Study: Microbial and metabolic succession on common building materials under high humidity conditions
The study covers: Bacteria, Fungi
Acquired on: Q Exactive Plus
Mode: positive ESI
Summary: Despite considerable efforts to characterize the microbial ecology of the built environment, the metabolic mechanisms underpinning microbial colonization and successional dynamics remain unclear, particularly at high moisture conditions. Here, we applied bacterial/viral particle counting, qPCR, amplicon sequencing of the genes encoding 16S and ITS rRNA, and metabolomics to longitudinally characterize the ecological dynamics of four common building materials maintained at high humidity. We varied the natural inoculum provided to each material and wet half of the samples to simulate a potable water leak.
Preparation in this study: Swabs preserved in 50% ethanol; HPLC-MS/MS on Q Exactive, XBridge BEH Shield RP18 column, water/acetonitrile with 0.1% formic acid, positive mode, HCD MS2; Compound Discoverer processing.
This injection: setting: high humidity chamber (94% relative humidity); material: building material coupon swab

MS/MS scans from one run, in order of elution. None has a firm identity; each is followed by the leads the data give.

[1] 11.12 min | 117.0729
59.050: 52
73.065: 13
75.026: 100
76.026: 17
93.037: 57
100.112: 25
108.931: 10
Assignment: Ion formula C6H13S+; adduct and structure open. A better scan would help confirm this. Some main peaks are unassigned, so the spectrum may be mixed.

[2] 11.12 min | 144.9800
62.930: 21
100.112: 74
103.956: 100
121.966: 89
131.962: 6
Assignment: Reads as inorganic or metal-containing ion. (p = 0.80)

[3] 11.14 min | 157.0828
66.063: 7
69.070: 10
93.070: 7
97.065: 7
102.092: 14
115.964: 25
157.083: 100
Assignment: Ion formula probably C6H14NaO3+. Another ion of the same compound would help confirm this.

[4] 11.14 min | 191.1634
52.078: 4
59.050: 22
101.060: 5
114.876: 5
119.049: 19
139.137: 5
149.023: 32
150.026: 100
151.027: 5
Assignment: Ion formula probably C10H23O3+. Some main peaks are unassigned, so the spectrum may be mixed.

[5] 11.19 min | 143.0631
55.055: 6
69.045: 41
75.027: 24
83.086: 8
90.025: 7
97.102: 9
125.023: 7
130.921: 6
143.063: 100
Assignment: C6H11N2S+; most likely C6H10N2S as [M+H]+. No structure assigned. A better scan would help confirm this. (p = 0.81).
Peaks:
m/z 55.055 C4H7+
m/z 69.045 C3H5N2+
m/z 75.027 C3H7S+
m/z 83.086 C6H11+
m/z 143.063 C6H11N2S+ precursor
Chance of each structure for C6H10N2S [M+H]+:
3-imidazol-1-ylpropane-1-thiol, SCCCn1ccnc1 (0.34)
something else (0.66)

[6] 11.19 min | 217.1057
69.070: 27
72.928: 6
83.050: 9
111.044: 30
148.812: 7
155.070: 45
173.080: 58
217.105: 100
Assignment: Formula candidates: C10H17O5+ (85% of fragment height). If right, neutral C10H16O5, [M+H]+. If C10H17O5+: main product ions: 173.080 C8H13O4+, 155.070 C8H11O3+, 111.044 C6H7O2+, 83.050 C5H7O+, 69.070 C5H9+.

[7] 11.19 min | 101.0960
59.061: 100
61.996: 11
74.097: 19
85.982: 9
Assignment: Ion formula probably C6H13O+. A better scan would help confirm this. Some main peaks are unassigned, so the spectrum may be mixed.

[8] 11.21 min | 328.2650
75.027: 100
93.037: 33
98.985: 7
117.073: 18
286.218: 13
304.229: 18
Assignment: Neutral losses: C3H6 to 286.218. Formula candidates: C19H38NOS+ (66% of fragment height).
